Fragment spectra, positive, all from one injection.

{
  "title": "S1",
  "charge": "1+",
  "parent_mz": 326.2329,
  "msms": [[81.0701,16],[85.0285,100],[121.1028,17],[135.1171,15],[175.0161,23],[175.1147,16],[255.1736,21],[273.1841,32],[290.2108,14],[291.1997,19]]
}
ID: Best ion formula, uncertain: C18H32NO4+. Eluted at 244 s.
Fragment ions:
- 81.0701 C6H9+
- 85.0285 C4H5O2+
- 135.1171 C10H15+ (loss of C8H17NO4)
- 255.1736 C18H23O+ (loss of H9NO3)
- 273.1841 C18H25O2+ (loss of 2 H2O + NH3)
- 290.2108 C18H28NO2+ (loss of 2 H2O)
Ranked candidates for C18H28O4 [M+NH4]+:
- CC1(CCC(=O)O)C(=O)CCC2C1CCC1(C)C(O)CCC21 (0.16)
- C=C1CCC2C(C)(C(=O)O)CCCC2(C)C1CCC(=O)OC (0.10)
- none of these (0.74)

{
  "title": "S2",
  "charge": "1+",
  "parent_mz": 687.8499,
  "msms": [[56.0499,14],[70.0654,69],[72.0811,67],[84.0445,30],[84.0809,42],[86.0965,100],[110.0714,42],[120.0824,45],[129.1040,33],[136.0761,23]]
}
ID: Fragments with one fitting formula: 86.0965 C5H12N+, 84.0809 C5H10N+, 84.0445 C4H6NO+, 72.0811 C4H10N+, 70.0654 C4H8N+, 56.0499 C3H6N+. Commonly read as 84.0809 (lysine or pipecolate immonium), 84.0445 (glutamate or glutamine fragment), 70.0654 (proline immonium), though other structures fit. No formula scored well. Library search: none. Eluted at 241 s.

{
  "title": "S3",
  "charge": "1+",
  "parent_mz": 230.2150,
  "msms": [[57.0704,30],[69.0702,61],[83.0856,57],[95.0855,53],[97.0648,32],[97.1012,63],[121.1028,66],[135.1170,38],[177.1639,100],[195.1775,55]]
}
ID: Neutral losses: H2O + NH3 to 195.1775. No formula scored well. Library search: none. Eluted at 233 s.

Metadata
Species: Mus musculus
Acquired on: Q-Exactive
Study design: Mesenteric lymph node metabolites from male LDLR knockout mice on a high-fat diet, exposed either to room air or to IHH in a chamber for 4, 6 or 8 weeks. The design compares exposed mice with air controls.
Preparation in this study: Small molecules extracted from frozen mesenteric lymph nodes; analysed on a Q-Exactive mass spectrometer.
Sample: treatment: IHH exposure in chamber; medium: high-fat diet; latitude and longitude as deposited: 32.84 N, 117.26 W; genotype: LDLR knockout; time: 4 weeks; material: mesenteric lymph node
Dataset: Mouse Mesenteric Lymph Node Metabolites
